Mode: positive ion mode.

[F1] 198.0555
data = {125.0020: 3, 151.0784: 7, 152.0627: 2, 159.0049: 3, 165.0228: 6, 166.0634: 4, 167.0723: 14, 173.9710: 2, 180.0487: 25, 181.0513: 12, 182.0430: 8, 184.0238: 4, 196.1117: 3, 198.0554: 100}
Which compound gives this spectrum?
Likely calcium adduct ion: CaC8H14O3+. Estimated probability 0.66. Retention 165 s.

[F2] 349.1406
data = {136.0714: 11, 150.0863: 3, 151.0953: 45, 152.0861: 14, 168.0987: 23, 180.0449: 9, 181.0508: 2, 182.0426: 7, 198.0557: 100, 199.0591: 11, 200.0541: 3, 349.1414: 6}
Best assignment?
Tentative composition C20H22NaO4+. This ion alone may not settle the call. Much of the strong signal is not assigned to this ion. Retention 166 s.

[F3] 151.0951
data = {120.0728: 4, 122.0034: 5, 122.0916: 16, 128.0067: 6, 135.9545: 5, 136.0714: 71, 137.0791: (4, "C5H13O4+"), 151.0948: (100, "C6H15O4+ precursor")}
What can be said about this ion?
Tentative composition C6H15O4+. This scan alone may not settle the call. Estimated probability 0.71. Retention 166 s.
Candidates for C6H14O4 [M+H]+, with the chance of each: Triethylene glycol, OCCOCCOCCO, p=0.09; 4-(hydroxymethyl)pentane-1,2,5-triol, OCC(O)CC(CO)CO, p=0.03; none of these, p=0.88

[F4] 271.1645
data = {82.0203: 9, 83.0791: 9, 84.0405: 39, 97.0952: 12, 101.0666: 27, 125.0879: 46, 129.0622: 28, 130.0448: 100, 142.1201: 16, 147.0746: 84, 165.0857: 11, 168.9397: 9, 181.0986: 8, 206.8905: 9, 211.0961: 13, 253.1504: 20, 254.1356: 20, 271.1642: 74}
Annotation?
The ion is C13H23N2O4+. This scan alone may not settle the call. Retention 169 s.

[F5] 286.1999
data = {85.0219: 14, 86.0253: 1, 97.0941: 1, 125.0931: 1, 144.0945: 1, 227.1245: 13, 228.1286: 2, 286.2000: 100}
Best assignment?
The ion is C15H28NO4+. This scan alone may not settle the call. Retention 173 s.

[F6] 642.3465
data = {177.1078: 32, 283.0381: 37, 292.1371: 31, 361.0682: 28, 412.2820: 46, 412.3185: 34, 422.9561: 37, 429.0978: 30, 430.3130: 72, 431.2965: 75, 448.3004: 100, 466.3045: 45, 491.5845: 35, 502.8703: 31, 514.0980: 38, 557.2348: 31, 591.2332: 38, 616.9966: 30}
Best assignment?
The ion is C32H52NO12+. This scan alone may not settle the call. Much of the strong signal is not assigned to this ion. Retention 174 s.

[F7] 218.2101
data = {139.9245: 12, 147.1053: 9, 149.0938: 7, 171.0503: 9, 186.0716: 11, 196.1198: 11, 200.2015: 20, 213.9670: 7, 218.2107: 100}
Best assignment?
The ion is C12H28NO2+. This scan alone may not settle the call. Retention 175 s.

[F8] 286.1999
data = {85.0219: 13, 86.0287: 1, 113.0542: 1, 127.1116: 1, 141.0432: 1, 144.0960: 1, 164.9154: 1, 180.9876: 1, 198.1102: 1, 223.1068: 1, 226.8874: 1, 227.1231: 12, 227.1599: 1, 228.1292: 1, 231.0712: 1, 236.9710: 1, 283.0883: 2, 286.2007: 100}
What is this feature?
The ion is C15H28NO4+. This scan alone may not settle the call. Retention 175 s.

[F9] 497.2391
data = {117.0693: (5, "C9H9+"), 199.1449: 12, 201.1248: 4, 227.1411: (17, "C16H19O+"), 229.1497: 5, 239.1798: (6, "C18H23+"), 245.1529: (11, "C16H21O2+"), 257.1884: (63, "C18H25O+"), 258.1882: 10, 259.2202: 4, 285.1822: (30, "C19H25O2+"), 286.1877: 6, 303.1948: (100, "C19H27O3+"), 304.1958: 25, 304.2380: 5, 305.2043: 5, 321.2028: (48, "C19H29O4+"), 322.2019: 8}
What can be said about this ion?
Likely formula C25H36O10 ([M+H]+, ion C25H37O10+). Estimated probability 0.87. Retention 177 s.
Candidates for C25H36O10 [M+H]+, with the chance of each: Atractyligenin 2-glucuronide, C=C1C2CCC3C4(C)CC(OC5OC(C(=O)O)C(O)C(O)C5O)CC(C(=O)O)C4CCC3(C2)C1O, p=0.12; none of these, p=0.88

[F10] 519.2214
data = {180.9776: 8, 199.0179: 18, 199.1403: 10, 277.2117: (8, "C16H30NaO2+"), 300.9341: 8, 337.1001: 13, 340.3987: 7, 343.1023: (7, "C15H19O9+"), 343.1848: (100, "C19H28NaO4+"), 344.1936: 35, 351.0207: 7, 398.8139: 8, 403.0589: 9, 428.0151: 8, 435.4001: 7, 488.0555: 8, 490.0510: 7, 519.2208: (99, "C25H36NaO10+ precursor")}
Annotation?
Tentative composition C25H36NaO10+. This scan alone may not settle the call. Estimated probability 0.79. Retention 177 s.

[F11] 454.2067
data = {131.9995: 5, 176.9798: 5, 212.8401: 7, 273.8661: 6, 274.1395: 5, 276.1483: 16, 278.1714: 100, 279.1673: 9, 279.1938: (7, "C17H27O3+"), 281.0360: 7, 308.1322: (9, "C12H22NO8+"), 332.1835: (6, "C19H26NO4+"), 337.1067: (6, "C20H17O5+"), 364.8235: 5, 373.9733: 8, 381.0068: 5, 429.9851: 6, 454.2101: (21, "C22H32NO9+ precursor")}
What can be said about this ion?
The ion is C22H32NO9+. This scan alone may not settle the call. Estimated probability 0.94. Retention 177 s.

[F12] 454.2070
data = {165.0859: 3, 278.1738: (100, "C16H24NO3+"), 279.1770: 20, 454.2031: (11, "C22H32NO9+ precursor")}
What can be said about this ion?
Likely formula C22H31NO9 ([M+H]+, ion C22H32NO9+). This scan alone may not settle the call. Estimated probability 0.89. Retention 178 s.
Candidates for C22H31NO9 [M+H]+, with the chance of each: O=C(O)C1OC(Oc2cc(CCCCC(=O)N3CCCCC3)ccc2O)C(O)C(O)C1O (in silico), p=0.07; O=C(O)C1OC(Oc2ccc(CCCCC(=O)N3CCCCC3)cc2O)C(O)C(O)C1O (in silico), p=0.07; none of these, p=0.86

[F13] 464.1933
data = {142.9378: 5, 152.1053: (6, "C9H14NO+"), 153.0889: (4, "C9H13O2+"), 172.9575: 5, 203.0680: (17, "C12H11O3+"), 204.0597: 5, 274.1519: 5, 288.1599: (100, "C17H22NO3+"), 289.1628: 10, 291.1535: 7, 302.1340: 5, 324.2175: 14, 360.9495: 9, 380.9877: 6, 384.2534: 7, 407.0296: 8, 414.9868: 7, 464.1968: 49}
Identity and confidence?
Likely formula C23H29NO9 ([M+H]+, ion C23H30NO9+). This scan alone may not settle the call. Estimated probability 0.87. Retention 178 s.
Candidates for C23H29NO9 [M+H]+, with the chance of each: COc1cc(C=CC=CC(=O)N2CCCCC2)ccc1OC1OC(C(=O)O)C(O)C(O)C1O (in silico), p=0.16; none of these, p=0.84

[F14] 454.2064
data = {132.9815: 7, 168.1400: 7, 219.1390: (12, "C14H19O2+"), 259.0984: 8, 274.1485: 11, 278.1746: (100, "C16H24NO3+"), 278.2275: 13, 279.1271: 7, 279.1697: 26, 285.0895: 15, 300.1544: 8, 300.9732: 8, 310.9944: 7, 341.3831: 7, 351.0640: 8, 363.7420: 8, 419.9294: 9, 454.2057: (18, "C22H32NO9+ precursor")}
Which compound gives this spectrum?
Likely formula C22H31NO9 ([M+H]+, ion C22H32NO9+). This scan alone may not settle the call. Estimated probability 0.88. Retention 179 s.
Candidates for C22H31NO9 [M+H]+, with the chance of each: O=C(O)C1OC(Oc2cc(CCCCC(=O)N3CCCCC3)ccc2O)C(O)C(O)C1O (in silico), p=0.07; O=C(O)C1OC(Oc2ccc(CCCCC(=O)N3CCCCC3)cc2O)C(O)C(O)C1O (in silico), p=0.07; none of these, p=0.86

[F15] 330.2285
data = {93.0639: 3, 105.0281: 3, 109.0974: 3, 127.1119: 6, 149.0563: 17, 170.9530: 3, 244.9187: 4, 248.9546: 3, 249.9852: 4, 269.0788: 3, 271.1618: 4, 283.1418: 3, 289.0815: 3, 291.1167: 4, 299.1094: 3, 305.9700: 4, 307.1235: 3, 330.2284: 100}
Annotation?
The ion is C17H32NO5+. This scan alone may not settle the call. Retention 180 s.

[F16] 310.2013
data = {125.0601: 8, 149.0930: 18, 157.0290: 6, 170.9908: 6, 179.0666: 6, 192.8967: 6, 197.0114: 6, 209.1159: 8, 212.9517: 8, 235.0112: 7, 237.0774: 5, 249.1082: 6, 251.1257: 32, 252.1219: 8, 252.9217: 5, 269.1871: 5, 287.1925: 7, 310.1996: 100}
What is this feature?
Tentative composition C17H28NO4+. Retention 180 s.

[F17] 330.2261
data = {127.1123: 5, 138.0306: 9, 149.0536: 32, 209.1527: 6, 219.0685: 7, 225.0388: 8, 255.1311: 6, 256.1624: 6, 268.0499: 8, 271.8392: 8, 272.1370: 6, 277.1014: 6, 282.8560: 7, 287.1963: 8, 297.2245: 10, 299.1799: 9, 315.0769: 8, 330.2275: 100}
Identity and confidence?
Tentative composition C17H32NO5+. This scan alone may not settle the call. Retention 180 s.

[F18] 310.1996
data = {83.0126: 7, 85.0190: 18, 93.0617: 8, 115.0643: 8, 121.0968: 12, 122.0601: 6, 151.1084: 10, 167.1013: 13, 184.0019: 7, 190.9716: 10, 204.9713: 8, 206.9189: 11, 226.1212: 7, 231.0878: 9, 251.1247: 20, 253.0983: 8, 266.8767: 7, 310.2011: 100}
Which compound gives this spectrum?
Tentative composition C17H28NO4+. This scan alone may not settle the call. Retention 181 s.

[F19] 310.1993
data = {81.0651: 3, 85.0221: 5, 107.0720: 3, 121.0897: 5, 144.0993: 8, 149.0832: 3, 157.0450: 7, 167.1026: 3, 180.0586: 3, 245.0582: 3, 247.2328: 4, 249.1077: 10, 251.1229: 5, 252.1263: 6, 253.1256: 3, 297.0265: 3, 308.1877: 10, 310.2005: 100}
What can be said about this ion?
The ion is C17H28NO4+. This scan alone may not settle the call. Retention 181 s.

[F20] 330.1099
data = {213.0857: 1, 248.0558: (2, "C12H11ClN3O+"), 253.1052: (1, "C14H13N4O+"), 254.1117: 1, 262.0708: (1, "C13H13ClN3O+"), 289.0812: (1, "C14H14ClN4O+"), 294.1323: (2, "C16H16N5O+"), 295.1407: 8, 296.1438: 1, 330.1099: (100, "C16H17ClN5O+ precursor")}
Identity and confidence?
Tentative composition C16H17ClN5O+. Estimated probability 0.63. Retention 184 s.

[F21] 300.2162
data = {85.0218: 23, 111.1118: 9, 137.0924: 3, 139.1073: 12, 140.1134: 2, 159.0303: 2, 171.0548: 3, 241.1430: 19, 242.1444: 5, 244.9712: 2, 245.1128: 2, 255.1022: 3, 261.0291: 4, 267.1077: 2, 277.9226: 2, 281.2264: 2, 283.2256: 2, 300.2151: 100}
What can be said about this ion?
The ion is C16H30NO4+. Retention 184 s.

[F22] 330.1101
data = {213.0865: 1, 248.0570: (2, "C12H11ClN3O+"), 253.1054: (1, "C14H13N4O+"), 254.1113: 1, 289.0835: (1, "C14H14ClN4O+"), 294.1330: (2, "C16H16N5O+"), 295.1401: 8, 296.1439: 1, 313.0828: (1, "C16H14ClN4O+"), 330.1096: (100, "C16H17ClN5O+ precursor")}
What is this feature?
Tentative composition C16H17ClN5O+. Estimated probability 0.63. Retention 184 s.

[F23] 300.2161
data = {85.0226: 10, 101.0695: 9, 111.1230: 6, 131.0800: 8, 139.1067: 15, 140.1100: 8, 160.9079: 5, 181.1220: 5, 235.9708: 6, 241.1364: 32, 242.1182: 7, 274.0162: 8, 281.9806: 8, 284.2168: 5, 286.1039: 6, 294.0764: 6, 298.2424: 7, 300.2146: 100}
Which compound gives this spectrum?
Tentative composition C16H30NO4+. This scan alone may not settle the call. Retention 185 s.

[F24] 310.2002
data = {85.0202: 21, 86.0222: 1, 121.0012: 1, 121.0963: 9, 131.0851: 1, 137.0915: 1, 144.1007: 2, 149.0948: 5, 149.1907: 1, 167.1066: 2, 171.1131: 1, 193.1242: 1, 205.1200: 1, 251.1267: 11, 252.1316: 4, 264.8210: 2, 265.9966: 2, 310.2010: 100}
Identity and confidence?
The ion is C17H28NO4+. Retention 187 s.

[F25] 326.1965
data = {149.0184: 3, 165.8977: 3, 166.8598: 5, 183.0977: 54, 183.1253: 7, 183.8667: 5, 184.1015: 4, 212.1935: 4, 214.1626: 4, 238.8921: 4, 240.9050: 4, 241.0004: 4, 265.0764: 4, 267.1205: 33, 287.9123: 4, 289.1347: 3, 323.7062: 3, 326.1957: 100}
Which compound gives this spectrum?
Tentative composition C17H28NO5+. This scan alone may not settle the call. Retention 191 s.

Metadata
Organism: Homo sapiens
Mass spectrometer: maXis
Sample: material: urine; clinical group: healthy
Study: DrugMetabolism
Tags: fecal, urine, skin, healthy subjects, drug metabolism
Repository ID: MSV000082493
